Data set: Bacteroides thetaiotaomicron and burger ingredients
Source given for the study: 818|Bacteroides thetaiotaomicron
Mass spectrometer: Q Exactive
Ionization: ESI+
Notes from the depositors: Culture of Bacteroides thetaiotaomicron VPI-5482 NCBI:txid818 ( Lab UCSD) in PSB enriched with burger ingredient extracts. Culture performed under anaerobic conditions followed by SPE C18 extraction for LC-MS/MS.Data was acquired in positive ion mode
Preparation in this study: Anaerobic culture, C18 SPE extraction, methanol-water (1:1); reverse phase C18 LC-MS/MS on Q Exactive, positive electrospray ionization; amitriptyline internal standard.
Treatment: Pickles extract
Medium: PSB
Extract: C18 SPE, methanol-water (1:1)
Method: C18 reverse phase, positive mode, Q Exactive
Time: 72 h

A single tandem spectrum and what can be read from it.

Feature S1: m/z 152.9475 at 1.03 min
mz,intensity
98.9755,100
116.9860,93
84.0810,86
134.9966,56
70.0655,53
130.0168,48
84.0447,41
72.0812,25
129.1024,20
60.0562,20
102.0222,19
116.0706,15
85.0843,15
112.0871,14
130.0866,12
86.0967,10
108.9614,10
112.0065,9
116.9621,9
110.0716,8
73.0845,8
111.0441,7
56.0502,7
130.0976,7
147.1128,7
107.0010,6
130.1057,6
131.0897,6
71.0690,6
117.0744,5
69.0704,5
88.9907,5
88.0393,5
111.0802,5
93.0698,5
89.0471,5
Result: Not annotated.
